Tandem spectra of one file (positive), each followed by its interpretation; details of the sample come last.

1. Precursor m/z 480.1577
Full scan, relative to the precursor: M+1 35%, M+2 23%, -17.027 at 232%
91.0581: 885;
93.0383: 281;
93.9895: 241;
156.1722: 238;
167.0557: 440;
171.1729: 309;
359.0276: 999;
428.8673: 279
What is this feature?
Reads as siloxane background ion. RT = 289 s

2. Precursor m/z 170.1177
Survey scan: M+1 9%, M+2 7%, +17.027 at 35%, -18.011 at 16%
61.9474: 69;
69.0704: 114 <C5H9+>;
95.0497: 150 <C6H7O+ loss of C3H9NO>;
109.0652: 128 <C7H9O+ loss of C2H7NO>;
126.0916: 393 <C7H12NO+ loss of C2H4O>;
141.1271: 86;
170.1172: 999 <C9H16NO2+ (precursor)>
Annotation?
C9H16NO2+; most likely C9H15NO2 as [M+H]+. No structure assigned. RT = 292 s

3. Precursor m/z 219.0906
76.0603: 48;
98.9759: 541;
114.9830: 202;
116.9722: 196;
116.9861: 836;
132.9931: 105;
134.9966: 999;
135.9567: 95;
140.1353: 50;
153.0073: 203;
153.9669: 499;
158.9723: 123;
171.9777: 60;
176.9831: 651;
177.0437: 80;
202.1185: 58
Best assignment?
Probably not a sample metabolite as such: calcium adduct ion, CaC8H19O4+. The spectrum may be mixed. RT = 289 s

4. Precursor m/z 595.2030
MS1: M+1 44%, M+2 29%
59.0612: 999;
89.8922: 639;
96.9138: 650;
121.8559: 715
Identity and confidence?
Ion formula probably C28H28N8NaO6+. Some main peaks are unassigned, so the spectrum may be mixed. RT = 291 s

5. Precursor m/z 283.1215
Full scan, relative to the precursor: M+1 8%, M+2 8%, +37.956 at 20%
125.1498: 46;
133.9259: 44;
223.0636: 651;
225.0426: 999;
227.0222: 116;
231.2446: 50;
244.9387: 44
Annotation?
Reads as siloxane background ion. RT = 288 s

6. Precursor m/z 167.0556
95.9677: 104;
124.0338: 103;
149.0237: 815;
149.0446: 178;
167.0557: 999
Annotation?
Ion formula probably C5H11O6+. The spectrum may be mixed. RT = 291 s

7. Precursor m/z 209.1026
107.0499: 40 <C7H7O+>;
135.0805: 659;
141.9270: 37;
149.0234: 370;
149.0448: 123 <C5H9O5+ loss of C3H8O>;
167.0554: 999 <C5H11O6+ loss of C3H6>;
169.0344: 52;
209.1003: 67 <C8H17O6+ (precursor)>
Best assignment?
Ion formula probably C8H17O6+. The spectrum may be mixed. RT = 291 s.
Ranked candidates for C8H16O6 [M+H]+: propan-2-yl (2S,3R,4R)-2,3,4,5-tetrahydroxypentanoate, CC(C)OC(=O)C(O)C(O)C(O)CO 0.19 | not listed 0.81

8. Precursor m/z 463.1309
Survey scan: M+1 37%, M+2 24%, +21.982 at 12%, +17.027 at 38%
54.0498: 123;
91.0580: 823 <C4H11S+>;
95.1318: 129;
135.9611: 139;
148.8424: 145;
167.0557: 526;
201.1870: 150;
223.0642: 580;
225.0430: 704;
285.0111: 180;
299.0616: 999 <C16H13NO3S+•>;
359.0275: 285
What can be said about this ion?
Ion formula probably C23H22F3N2O3S+. RT = 290 s

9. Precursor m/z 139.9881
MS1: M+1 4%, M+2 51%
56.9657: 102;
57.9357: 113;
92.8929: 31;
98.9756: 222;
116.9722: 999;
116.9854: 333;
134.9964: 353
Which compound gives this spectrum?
Reads as inorganic or metal-containing ion. RT = 288 s

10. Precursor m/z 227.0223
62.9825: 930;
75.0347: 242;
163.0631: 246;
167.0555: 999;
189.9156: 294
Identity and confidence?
Reads as siloxane background ion. This scan alone may not settle the call. The spectrum may be mixed. RT = 291 s

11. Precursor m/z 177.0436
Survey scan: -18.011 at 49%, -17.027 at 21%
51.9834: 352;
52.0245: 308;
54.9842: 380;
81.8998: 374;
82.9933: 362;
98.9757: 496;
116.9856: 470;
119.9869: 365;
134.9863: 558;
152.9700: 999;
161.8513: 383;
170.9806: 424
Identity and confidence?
Probably not a sample metabolite as such: calcium adduct ion, CaC5H13O4+. This scan alone may not settle the call. RT = 287 s

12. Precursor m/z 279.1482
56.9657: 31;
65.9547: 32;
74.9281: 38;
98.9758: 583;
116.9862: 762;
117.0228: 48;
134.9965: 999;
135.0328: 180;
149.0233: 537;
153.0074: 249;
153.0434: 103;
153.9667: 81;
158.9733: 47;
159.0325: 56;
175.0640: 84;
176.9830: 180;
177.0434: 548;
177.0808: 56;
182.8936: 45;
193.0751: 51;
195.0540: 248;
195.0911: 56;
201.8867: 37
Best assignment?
Probably not a sample metabolite as such: calcium adduct ion, CaC11H27O5+. The spectrum may be mixed. RT = 287 s

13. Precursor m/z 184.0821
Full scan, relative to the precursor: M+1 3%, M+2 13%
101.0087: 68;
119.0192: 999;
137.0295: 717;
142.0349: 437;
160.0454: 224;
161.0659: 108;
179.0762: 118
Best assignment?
Probably not a sample metabolite as such: magnesium adduct ion, MgC7H14NO3+. RT = 288 s

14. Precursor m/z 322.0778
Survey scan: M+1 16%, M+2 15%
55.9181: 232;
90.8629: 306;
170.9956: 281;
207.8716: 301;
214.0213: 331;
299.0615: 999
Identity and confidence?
Reads as siloxane background ion. This scan alone may not settle the call. RT = 292 s

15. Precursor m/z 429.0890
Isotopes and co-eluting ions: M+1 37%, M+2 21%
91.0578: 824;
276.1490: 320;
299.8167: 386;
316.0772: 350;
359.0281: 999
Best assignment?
Reads as siloxane background ion. This scan alone may not settle the call. RT = 292 s

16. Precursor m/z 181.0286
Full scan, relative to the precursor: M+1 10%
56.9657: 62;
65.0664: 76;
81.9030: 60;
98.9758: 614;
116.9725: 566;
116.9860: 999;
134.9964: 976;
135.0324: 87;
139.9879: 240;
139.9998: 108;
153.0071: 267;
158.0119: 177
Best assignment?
Reads as inorganic or metal-containing ion. RT = 287 s

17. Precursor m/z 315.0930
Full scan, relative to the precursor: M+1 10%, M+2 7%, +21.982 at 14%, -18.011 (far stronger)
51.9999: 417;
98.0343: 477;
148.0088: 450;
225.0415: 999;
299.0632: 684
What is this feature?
Reads as siloxane background ion. This scan alone may not settle the call. RT = 292 s

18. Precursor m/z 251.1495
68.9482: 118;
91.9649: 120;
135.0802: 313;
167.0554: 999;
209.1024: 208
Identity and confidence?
Reads as siloxane background ion. This scan alone may not settle the call. The spectrum may be mixed. RT = 290 s

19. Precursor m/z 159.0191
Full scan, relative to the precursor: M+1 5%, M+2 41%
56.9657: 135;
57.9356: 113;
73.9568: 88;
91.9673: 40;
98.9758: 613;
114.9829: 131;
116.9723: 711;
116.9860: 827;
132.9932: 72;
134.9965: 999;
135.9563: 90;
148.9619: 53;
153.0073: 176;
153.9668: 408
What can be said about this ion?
Reads as inorganic or metal-containing ion. RT = 288 s

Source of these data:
Source: Homo sapiens
Mass spectrometer: Thermo Scientific Q Exactive Orbitrap
Time: run-in start (before transplantation)
Material: cerebrospinal fluid
Clinical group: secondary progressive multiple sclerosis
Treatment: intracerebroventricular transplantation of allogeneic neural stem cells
Method: lipidomics positive mode
Sample: time group: START
Study: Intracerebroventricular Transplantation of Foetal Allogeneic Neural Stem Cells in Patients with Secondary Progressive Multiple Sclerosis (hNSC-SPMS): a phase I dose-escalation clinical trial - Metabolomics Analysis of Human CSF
